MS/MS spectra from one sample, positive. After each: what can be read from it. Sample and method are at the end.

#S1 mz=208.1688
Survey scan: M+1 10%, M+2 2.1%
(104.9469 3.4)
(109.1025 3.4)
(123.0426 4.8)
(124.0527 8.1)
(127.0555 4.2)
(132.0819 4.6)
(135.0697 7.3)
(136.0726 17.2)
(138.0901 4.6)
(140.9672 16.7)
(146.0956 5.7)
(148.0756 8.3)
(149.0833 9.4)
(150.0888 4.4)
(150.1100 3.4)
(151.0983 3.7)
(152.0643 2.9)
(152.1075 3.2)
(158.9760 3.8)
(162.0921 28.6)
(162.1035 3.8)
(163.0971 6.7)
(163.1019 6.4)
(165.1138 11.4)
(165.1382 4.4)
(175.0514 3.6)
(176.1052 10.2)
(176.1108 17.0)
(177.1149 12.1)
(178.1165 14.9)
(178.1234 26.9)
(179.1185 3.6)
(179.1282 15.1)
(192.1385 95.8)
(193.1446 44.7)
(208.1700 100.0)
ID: Best ion formula, uncertain: C13H22NO+. A better scan would help confirm this. tR 9.4 min. Energy setting: 15.

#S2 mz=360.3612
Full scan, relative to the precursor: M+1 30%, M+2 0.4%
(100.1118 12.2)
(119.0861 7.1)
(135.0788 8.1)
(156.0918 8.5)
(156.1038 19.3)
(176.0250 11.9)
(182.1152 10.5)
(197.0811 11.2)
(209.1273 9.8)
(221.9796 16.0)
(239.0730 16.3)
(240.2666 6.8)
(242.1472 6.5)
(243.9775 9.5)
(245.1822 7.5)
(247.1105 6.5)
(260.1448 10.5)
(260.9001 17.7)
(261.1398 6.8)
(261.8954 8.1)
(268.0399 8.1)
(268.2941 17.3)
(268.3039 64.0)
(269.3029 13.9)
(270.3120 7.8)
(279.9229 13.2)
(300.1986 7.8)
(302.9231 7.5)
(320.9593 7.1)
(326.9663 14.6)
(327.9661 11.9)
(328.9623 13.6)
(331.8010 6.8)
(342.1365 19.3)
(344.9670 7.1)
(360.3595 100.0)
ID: Ion formula C25H46N+; adduct and structure open. A better scan would help confirm this. Much of the strong signal is not assigned to this ion. tR 9.7 min. Energy setting: 15.

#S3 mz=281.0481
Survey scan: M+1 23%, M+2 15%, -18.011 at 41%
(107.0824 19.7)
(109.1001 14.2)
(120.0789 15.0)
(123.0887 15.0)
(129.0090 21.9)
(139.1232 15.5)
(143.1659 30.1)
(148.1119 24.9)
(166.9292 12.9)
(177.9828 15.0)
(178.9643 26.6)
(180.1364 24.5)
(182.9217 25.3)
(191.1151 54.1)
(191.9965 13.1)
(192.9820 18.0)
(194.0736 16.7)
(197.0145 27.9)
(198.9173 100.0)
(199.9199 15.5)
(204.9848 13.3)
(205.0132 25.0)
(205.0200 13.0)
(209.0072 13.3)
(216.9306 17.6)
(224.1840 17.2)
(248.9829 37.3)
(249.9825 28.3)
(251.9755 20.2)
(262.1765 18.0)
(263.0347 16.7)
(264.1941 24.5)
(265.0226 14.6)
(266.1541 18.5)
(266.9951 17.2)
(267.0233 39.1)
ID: No confident match or formula. tR 9.8 min. Energy setting: 15.

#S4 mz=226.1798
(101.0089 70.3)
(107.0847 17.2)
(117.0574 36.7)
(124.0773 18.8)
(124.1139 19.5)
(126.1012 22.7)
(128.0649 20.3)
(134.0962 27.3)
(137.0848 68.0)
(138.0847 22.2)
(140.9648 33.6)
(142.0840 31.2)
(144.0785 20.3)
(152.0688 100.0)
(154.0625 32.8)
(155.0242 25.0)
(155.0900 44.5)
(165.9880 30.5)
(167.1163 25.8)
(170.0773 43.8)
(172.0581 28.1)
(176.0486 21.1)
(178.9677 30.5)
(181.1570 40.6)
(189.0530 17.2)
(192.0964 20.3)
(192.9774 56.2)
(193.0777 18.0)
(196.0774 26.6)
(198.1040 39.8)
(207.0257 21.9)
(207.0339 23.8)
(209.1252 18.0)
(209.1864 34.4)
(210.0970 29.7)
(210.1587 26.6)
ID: Best ion formula, uncertain: C13H24NO2+. Much of the strong signal is not assigned to this ion. The spectrum may be mixed. tR 9.0 min. Energy setting: 15.

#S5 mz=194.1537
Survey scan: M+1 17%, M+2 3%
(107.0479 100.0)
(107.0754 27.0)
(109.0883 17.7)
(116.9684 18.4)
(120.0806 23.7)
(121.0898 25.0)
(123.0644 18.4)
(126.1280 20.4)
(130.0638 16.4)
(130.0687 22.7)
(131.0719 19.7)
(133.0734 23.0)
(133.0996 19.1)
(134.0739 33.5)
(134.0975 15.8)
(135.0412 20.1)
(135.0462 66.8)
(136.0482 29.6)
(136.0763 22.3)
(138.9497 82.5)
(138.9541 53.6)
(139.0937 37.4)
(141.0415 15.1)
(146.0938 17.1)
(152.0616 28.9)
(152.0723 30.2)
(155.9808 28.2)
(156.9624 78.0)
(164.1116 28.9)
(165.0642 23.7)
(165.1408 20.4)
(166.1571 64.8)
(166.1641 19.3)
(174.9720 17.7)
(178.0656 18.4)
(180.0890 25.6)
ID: Best ion formula, uncertain: C12H20NO+. Much of the strong signal is not assigned to this ion. tR 9.0 min. Energy setting: 15.

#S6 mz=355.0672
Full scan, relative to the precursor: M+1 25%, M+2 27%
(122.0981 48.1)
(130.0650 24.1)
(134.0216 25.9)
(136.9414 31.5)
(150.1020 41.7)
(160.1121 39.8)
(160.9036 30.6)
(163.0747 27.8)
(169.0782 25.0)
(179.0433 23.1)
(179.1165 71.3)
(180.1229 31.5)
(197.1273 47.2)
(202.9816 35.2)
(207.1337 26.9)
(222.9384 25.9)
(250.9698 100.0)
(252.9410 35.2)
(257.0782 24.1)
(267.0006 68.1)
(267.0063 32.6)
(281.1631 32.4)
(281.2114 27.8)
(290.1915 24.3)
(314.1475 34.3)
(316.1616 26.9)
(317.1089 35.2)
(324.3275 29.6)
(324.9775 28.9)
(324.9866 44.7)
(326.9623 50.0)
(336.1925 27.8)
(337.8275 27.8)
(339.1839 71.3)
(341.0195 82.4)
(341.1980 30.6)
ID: By mass alone: 160.1121 C11H14N+, 130.0650 C9H8N+. Possible markers: 130.0650 (indole methylene). tR 9.0 min. Energy setting: 15.

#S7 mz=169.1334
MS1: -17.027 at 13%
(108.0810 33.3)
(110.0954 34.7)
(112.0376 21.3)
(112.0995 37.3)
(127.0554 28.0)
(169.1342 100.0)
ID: Likely formula C9H16N2O ([M+H]+, ion C9H17N2O+). tR 8.9 min. Energy setting: 15.

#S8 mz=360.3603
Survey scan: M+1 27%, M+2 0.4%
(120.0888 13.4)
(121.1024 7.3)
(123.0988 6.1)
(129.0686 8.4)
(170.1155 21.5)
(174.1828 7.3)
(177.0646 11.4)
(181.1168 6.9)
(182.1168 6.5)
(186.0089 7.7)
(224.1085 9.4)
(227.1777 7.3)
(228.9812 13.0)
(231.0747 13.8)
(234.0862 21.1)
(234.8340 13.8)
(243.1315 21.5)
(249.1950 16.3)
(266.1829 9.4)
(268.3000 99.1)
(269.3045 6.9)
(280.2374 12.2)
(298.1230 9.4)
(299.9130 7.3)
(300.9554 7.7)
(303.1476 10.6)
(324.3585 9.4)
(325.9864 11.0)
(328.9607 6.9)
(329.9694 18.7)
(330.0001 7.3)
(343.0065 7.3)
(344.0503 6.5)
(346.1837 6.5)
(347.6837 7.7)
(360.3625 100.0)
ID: Tentatively Cetalkonium, CCCCCCCCCCCCCCCC[N+](C)(C)Cc1ccccc1 or a related isomer (C25H46N, [M]+). tR 8.9 min. Energy setting: 15.

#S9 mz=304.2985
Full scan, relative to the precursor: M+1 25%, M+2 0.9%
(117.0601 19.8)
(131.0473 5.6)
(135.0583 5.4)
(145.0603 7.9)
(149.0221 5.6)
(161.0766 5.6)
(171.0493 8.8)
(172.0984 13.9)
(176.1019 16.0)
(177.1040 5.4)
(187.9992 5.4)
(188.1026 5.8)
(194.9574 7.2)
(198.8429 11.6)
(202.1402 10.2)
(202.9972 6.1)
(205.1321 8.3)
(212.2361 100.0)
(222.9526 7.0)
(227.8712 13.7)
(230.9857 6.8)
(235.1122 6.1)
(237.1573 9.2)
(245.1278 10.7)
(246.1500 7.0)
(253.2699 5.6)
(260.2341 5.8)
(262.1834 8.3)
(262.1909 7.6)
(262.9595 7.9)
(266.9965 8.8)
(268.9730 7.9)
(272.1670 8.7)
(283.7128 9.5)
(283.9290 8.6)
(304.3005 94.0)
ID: Tentatively Benzododecinium, CCCCCCCCCCCC[N+](C)(C)Cc1ccccc1 or a related isomer (C21H38N, [M]+). Likely class: Benzene and substituted derivatives. Confidence 0.56. tR 8.8 min. Energy setting: 15.
Annotated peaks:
- 212.2361 = C14H30N+ (C7H8 lost)
- 304.3005 = C21H38N+ (precursor)
Possible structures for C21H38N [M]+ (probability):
- Benzododecinium, CCCCCCCCCCCC[N+](C)(C)Cc1ccccc1: 0.56
- other: 0.44

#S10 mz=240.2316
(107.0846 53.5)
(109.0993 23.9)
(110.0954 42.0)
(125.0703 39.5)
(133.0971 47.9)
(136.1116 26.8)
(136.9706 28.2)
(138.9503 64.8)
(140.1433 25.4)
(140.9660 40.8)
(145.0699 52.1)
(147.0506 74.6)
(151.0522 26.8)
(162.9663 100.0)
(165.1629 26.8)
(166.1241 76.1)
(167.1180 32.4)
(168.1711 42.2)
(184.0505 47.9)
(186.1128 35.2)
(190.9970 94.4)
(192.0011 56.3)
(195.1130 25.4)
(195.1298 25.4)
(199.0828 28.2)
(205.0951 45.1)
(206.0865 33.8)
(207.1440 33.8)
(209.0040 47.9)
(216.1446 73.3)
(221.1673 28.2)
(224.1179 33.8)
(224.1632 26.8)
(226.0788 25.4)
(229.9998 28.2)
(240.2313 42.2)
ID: Best ion formula, uncertain: C15H30NO+. Much of the strong signal is not assigned to this ion. The spectrum may be mixed. tR 8.8 min. Energy setting: 15.

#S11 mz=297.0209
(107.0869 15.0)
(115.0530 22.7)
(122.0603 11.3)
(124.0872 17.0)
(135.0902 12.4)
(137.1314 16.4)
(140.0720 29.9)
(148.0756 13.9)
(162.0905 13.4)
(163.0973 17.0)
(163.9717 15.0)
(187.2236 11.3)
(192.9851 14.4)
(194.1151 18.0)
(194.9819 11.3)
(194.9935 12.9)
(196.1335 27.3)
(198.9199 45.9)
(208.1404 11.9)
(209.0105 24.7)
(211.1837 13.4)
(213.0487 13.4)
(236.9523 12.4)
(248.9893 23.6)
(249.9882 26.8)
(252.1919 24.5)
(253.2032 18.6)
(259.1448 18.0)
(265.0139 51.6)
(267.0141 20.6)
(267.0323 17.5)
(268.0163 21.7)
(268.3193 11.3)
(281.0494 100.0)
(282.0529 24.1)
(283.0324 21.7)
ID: Unknown. The spectrum may be mixed. tR 9.6 min. Energy setting: 15.

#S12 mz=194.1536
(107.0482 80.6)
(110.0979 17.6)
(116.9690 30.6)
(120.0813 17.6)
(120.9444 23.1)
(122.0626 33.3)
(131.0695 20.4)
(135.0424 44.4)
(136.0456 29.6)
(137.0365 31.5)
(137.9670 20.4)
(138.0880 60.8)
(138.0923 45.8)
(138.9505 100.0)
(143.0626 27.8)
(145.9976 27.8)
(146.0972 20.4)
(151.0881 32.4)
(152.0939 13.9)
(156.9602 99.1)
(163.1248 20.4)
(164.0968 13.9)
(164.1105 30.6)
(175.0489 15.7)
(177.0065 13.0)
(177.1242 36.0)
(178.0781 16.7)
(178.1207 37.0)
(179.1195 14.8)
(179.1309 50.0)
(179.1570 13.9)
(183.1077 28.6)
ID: Best ion formula, uncertain: C12H20NO+. Much of the strong signal is not assigned to this ion. The spectrum may be mixed. tR 9.2 min. Energy setting: 15.

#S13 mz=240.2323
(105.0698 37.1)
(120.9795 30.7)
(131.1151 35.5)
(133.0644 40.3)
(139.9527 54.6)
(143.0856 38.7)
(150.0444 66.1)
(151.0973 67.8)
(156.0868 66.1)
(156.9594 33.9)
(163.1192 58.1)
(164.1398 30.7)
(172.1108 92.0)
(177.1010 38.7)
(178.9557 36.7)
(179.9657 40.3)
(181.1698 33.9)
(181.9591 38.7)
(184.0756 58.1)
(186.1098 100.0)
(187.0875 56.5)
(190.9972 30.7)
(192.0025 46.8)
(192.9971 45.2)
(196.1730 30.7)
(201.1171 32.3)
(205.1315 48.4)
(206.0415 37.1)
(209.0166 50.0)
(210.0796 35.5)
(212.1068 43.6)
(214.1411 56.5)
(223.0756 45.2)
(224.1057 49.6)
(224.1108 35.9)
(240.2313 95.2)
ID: Not annotated. The spectrum may be mixed. tR 9.7 min. Energy setting: 15.

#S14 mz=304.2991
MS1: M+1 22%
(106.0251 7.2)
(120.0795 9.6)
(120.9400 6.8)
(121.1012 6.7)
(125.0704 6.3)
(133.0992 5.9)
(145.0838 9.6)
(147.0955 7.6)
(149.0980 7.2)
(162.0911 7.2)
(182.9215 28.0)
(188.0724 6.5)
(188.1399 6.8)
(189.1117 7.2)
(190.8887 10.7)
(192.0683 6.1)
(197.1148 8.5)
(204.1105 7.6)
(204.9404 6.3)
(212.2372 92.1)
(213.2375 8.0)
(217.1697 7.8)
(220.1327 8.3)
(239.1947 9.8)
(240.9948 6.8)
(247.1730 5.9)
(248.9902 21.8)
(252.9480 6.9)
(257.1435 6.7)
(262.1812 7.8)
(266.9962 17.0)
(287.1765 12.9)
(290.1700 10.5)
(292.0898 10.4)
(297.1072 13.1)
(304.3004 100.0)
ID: Tentatively Benzododecinium, CCCCCCCCCCCC[N+](C)(C)Cc1ccccc1 or a related isomer (C21H38N, [M]+). tR 9.6 min. Energy setting: 15.

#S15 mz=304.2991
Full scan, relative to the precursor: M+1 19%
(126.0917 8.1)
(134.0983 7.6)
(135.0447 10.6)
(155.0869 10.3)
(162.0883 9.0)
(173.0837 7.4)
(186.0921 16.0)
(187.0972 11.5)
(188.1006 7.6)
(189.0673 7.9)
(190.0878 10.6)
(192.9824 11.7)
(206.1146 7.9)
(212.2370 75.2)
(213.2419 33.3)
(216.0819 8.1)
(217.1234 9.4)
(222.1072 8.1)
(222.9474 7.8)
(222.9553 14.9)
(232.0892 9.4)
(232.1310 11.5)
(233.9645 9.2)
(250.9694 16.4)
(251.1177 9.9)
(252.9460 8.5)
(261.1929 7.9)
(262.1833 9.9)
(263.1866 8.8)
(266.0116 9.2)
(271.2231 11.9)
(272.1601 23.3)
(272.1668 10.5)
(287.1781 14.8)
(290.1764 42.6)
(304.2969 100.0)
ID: [M]+ of C21H38N; probably Benzododecinium, CCCCCCCCCCCC[N+](C)(C)Cc1ccccc1 or a near isomer. Much of the strong signal is not assigned to this ion. tR 9.1 min. Energy setting: 15.

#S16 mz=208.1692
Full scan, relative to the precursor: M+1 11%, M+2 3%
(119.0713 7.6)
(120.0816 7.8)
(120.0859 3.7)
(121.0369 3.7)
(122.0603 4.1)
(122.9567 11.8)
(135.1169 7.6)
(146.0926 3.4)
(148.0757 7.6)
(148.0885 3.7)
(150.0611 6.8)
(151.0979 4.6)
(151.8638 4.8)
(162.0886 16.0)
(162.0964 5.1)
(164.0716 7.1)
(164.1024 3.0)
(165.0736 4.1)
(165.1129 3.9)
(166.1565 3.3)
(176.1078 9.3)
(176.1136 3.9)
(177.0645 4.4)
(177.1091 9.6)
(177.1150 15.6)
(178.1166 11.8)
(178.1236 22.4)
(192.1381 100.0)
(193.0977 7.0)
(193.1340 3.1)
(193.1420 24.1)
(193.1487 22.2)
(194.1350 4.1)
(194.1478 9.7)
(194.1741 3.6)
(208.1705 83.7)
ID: Best ion formula, uncertain: C13H22NO+. Confidence 0.57. tR 9.1 min. Energy setting: 15.
Annotated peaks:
- 120.0816 = C8H10N+ (C5H12O lost)
- 122.0603 = C7H8NO+ (C6H14 lost)
- 135.1169 = C10H15+ (C3H7NO lost)
- 178.1236 = C11H16NO+ (C2H6 lost)
- 192.1381 = C12H18NO+ (CH4 lost)
- 208.1705 = C13H22NO+ (precursor)
Possible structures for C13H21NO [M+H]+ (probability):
- CC(C)(C)c1ccc(O)c(C(C)(C)C)n1 (in silico): 0.14
- other: 0.86

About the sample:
Acquired on: Waters SYNAPT G2-S
